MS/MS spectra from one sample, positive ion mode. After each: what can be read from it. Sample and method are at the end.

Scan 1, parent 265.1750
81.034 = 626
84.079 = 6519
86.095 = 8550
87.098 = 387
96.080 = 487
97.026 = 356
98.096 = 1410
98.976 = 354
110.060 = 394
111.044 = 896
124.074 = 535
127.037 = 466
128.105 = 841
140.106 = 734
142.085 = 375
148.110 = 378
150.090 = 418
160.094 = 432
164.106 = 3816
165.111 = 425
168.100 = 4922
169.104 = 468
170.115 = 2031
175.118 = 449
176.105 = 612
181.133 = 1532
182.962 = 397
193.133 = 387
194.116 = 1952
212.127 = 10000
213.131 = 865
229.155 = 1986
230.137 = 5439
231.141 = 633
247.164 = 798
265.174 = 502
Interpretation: Mass differences fit H2O + NH3 to 230.137. Ion C11H25N2O5+, likely [M+H]+ of C11H24N2O5; structure open. It comes off at 14 s.
Chance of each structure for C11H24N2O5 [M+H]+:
NCCCCCNC(C=O)C(O)C(O)C(O)CO (in silico): 0.05
NCCCCCNCC(=O)C(O)C(O)C(O)CO (in silico): 0.04
NCCCCCNC1C(O)OC(CO)C(O)C1O (in silico): 0.03
something else: 0.88

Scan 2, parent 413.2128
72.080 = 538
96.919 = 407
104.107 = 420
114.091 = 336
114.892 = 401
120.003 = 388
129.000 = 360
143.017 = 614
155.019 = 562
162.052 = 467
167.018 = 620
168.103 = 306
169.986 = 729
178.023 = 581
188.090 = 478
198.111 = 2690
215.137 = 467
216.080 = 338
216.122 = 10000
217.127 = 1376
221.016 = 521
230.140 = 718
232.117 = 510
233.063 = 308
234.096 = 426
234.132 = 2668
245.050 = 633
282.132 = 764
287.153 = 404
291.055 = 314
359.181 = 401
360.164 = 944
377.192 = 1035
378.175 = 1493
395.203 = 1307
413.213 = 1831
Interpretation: Ion C16H33N2O10+, likely [M+H]+ of C16H32N2O10; structure open. A better scan would help confirm this. It comes off at 15 s.

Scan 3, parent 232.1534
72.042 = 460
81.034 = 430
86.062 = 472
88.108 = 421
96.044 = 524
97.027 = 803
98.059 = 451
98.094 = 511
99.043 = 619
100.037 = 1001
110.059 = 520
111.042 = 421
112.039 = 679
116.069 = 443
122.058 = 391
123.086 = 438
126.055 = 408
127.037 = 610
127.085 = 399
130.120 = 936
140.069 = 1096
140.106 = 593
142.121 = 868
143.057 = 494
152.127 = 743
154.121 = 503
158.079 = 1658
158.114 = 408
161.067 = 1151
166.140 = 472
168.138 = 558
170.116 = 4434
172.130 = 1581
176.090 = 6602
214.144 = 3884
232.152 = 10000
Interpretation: Mass differences fit C4H8 to 176.090, C2H4O2 to 172.130. Ion formula C11H22NO4+; adduct and structure open. A better scan would help confirm this. It comes off at 27 s.

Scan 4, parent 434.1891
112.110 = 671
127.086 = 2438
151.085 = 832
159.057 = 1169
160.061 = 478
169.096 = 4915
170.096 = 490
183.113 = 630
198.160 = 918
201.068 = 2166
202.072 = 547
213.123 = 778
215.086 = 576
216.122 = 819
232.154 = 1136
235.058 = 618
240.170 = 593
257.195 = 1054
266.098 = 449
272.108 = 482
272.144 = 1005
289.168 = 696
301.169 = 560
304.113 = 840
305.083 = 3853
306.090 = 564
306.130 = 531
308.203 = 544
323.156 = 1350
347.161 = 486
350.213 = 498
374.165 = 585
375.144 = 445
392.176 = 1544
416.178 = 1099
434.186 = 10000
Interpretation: Mass differences fit H2O to 416.178, C2H2O to 392.176, C2H4O2 to 374.165. Peaks explained: 392.176 C15H30N5O3S2+, 169.096 C8H13N2O2+, 127.086 C6H11N2O+. Best ion formula, uncertain: C17H32N5O4S2+. It comes off at 27 s.

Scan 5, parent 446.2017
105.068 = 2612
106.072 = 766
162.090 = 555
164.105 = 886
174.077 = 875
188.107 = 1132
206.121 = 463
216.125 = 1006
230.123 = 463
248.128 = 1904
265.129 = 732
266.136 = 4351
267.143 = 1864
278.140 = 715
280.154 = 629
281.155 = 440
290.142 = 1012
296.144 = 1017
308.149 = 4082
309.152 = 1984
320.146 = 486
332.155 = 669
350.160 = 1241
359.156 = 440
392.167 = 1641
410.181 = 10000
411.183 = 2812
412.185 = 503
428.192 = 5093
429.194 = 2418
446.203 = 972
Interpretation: Mass differences fit 3 H2O to 392.167, C6H12O6 to 266.136. Ion C20H32NO10+, likely [M+H]+ of C20H31NO10; structure open. Class: Organooxygen compounds. A better scan would help confirm this. It comes off at 37 s.

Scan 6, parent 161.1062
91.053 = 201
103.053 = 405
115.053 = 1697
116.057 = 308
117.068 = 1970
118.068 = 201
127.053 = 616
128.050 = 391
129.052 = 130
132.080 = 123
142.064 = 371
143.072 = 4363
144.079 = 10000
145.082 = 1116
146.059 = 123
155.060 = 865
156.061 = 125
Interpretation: Mass differences fit NH3 to 144.079. Best ion formula, uncertain: C10H13N2+. Another ion of the same compound would help confirm this. It comes off at 77 s.

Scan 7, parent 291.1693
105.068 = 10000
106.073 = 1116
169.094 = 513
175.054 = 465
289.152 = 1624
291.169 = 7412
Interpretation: Best ion formula, uncertain: C16H23N2O3+. A better scan would help confirm this. It comes off at 133 s.

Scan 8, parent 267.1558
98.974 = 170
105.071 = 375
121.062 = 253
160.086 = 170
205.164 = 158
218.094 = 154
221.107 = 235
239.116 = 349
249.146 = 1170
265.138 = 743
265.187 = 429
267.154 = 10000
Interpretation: Ion formula C13H24NaO4+; adduct and structure open. A better scan would help confirm this. It comes off at 205 s.

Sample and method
Organism: Homo sapiens
Mass spectrometer: maXis
Preparation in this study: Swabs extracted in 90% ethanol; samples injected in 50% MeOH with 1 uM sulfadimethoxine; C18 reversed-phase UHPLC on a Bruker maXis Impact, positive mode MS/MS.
This injection: method: C18 RP-UHPLC, positive, Bruker maXis Impact; material: vaginal swab; treatment: after probiotic supplement; clinical group: pregnant
Title: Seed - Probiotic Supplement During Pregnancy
